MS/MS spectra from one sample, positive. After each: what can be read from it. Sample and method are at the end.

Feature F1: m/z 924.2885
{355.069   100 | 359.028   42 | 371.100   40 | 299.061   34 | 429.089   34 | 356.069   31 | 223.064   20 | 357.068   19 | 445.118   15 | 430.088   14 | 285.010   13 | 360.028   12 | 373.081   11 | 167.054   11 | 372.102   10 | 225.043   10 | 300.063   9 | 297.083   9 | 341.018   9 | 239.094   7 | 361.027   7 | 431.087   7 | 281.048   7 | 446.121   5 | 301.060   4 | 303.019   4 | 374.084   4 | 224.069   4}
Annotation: Likely siloxane background ion. Confidence 0.95. Eluted at 696 s.

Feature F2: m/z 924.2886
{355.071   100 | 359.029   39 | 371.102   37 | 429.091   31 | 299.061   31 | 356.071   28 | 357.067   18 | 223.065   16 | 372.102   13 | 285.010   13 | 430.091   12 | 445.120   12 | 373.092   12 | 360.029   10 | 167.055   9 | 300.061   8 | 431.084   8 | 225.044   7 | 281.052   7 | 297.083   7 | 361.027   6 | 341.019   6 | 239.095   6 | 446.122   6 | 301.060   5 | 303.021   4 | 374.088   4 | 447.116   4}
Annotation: Likely siloxane background ion. Confidence 0.95. Eluted at 698 s.

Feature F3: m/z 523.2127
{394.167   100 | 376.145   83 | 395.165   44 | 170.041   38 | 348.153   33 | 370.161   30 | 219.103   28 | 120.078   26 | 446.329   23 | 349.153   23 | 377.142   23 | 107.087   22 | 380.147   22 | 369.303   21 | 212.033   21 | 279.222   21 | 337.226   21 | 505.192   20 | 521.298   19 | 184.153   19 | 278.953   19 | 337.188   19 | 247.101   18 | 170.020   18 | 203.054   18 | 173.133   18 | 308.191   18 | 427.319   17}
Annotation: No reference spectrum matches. Candidate ion formulas, none certain: C21H35N2O13+ (79% of fragment height). Neutral losses: C5H7NO3 to 394.167. Fragments with one fitting formula: 107.087 C8H11+. Eluted at 620 s.

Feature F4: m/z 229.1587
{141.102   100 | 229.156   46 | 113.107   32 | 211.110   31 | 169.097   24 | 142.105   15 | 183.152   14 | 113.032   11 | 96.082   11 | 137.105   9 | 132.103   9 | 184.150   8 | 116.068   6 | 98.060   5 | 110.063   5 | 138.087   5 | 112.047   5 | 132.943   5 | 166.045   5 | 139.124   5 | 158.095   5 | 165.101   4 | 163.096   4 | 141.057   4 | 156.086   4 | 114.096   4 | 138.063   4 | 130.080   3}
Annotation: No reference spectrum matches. Formula: undetermined. Neutral losses: CH2O2 to 183.152. Eluted at 517 s.

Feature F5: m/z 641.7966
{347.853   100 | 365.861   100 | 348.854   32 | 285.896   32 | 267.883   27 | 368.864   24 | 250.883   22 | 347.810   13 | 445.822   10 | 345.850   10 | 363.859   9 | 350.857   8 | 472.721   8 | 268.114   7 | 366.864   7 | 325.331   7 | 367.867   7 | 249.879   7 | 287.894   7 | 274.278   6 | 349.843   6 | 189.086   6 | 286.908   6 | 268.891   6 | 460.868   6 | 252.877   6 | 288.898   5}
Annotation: Likely inorganic or metal-containing ion. Confidence 0.80. Eluted at 241 s.

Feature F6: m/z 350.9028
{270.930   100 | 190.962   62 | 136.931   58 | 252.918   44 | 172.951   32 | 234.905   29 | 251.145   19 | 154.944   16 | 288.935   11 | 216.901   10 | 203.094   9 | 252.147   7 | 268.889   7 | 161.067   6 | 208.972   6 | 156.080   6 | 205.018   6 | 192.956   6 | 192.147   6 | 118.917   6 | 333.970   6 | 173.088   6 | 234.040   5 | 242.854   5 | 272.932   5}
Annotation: Likely inorganic or metal-containing ion. Confidence 0.80. Eluted at 274 s.

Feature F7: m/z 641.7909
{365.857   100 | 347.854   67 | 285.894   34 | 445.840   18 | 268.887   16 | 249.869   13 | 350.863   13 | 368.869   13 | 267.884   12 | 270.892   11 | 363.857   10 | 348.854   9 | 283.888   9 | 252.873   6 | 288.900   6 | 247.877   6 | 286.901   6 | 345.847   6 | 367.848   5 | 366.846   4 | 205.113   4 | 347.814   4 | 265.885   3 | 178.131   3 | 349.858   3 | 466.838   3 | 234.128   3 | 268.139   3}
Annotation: Likely inorganic or metal-containing ion. Confidence 0.80. Eluted at 272 s.

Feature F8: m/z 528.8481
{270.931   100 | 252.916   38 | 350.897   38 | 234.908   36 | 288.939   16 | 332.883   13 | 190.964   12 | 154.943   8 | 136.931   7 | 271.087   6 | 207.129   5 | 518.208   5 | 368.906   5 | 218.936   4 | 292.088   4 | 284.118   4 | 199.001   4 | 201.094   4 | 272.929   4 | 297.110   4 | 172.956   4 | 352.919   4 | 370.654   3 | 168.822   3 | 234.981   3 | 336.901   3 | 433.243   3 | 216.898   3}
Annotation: Likely inorganic or metal-containing ion. Confidence 0.80. Eluted at 268 s.

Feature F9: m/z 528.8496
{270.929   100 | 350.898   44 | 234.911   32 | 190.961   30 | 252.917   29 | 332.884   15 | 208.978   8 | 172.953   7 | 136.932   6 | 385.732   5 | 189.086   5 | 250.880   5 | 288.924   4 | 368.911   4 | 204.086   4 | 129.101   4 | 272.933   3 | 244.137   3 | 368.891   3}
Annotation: Likely inorganic or metal-containing ion. Confidence 0.80. Eluted at 264 s.

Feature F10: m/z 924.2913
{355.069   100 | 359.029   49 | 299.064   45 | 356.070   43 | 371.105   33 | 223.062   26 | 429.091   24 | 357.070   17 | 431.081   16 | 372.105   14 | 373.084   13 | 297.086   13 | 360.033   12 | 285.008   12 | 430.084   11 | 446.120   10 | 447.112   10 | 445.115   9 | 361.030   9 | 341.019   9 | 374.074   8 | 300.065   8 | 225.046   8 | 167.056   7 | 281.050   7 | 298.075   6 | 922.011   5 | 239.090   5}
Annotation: Likely siloxane background ion. Confidence 0.95. Eluted at 687 s.

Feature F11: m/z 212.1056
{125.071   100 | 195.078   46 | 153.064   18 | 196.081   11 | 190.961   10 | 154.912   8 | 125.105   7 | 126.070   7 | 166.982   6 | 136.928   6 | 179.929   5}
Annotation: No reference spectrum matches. Candidate ion formulas, none certain: C9H14N3O3+ (49% of fragment height); C7H19NO4P+ (45% of fragment height). Neutral losses: NH3 to 195.078. Eluted at 277 s.

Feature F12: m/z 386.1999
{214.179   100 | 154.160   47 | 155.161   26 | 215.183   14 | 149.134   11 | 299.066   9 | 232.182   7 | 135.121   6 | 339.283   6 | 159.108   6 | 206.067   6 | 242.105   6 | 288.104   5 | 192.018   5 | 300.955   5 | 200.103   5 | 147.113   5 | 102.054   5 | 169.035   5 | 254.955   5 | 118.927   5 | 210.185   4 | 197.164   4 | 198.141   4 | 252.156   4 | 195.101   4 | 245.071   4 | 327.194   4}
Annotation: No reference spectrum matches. Formula: undetermined. Fragments with one fitting formula: 154.160 C10H20N+, 149.134 C11H17+. Eluted at 651 s.

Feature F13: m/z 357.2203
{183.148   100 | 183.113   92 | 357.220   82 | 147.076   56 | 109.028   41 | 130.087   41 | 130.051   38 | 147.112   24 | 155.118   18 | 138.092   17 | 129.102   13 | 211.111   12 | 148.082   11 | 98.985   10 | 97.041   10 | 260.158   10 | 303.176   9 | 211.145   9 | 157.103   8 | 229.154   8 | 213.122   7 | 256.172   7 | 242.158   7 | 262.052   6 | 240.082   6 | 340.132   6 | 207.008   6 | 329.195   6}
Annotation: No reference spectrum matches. Candidate ion formulas, none certain: C18H33N2O3S+ (93% of fragment height). Fragments with one fitting formula: 97.041 C4H5N2O+. Eluted at 293 s.

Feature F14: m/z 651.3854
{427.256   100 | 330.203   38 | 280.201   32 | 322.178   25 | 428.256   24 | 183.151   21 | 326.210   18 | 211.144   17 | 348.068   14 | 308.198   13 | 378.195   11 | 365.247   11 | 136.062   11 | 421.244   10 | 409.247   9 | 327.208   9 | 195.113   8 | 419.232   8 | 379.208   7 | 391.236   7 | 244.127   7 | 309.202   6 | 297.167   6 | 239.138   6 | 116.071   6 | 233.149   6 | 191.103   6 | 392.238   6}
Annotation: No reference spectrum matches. Candidate ion formulas, none certain: C34H55N2O10+ (100% of fragment height). Fragments with one fitting formula: 116.071 C5H10NO2+. Eluted at 589 s.

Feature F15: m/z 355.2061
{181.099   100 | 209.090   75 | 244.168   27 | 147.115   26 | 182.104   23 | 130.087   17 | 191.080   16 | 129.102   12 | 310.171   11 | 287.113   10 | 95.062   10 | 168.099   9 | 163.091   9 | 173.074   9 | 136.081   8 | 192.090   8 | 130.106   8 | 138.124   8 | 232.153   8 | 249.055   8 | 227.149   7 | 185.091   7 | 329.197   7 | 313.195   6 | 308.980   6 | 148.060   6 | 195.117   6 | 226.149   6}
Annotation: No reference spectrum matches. Candidate ion formulas, none certain: C18H31N2O3S+ (79% of fragment height). Fragments with one fitting formula: 95.062 C5H7N2+. Eluted at 231 s.

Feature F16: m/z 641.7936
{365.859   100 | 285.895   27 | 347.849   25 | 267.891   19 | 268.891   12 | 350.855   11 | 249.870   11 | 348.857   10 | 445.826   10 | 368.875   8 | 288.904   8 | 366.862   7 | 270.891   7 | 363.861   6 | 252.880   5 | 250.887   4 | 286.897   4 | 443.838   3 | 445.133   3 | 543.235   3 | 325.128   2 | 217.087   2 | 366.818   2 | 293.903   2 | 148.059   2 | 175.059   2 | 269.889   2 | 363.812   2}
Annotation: Likely inorganic or metal-containing ion. Confidence 0.80. Eluted at 239 s.

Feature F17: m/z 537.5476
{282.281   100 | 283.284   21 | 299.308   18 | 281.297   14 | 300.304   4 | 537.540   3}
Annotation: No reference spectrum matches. Candidate ion formulas, none certain: C33H69N4O+ (85% of fragment height). Eluted at 724 s.

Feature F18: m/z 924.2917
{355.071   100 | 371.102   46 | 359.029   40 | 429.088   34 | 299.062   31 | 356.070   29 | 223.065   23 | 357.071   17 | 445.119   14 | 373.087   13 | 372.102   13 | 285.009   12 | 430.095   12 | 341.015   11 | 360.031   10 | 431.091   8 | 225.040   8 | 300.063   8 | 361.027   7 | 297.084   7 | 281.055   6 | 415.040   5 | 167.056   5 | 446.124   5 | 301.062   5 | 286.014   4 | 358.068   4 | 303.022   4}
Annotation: Likely siloxane background ion. Confidence 0.95. Eluted at 692 s.

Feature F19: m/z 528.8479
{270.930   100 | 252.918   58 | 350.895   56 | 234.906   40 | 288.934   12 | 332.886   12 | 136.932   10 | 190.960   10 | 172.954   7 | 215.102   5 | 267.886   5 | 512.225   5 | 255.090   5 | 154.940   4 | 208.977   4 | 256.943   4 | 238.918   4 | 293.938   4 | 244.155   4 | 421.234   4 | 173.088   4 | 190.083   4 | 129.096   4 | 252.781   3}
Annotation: Likely inorganic or metal-containing ion. Confidence 0.80. Eluted at 261 s.

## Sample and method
Species named by the depositors: Colostethus panamansis
MS platform: maXis
Sample metadata: medium: R2A broth; extract: ethyl acetate; setting: dorsal skin
Data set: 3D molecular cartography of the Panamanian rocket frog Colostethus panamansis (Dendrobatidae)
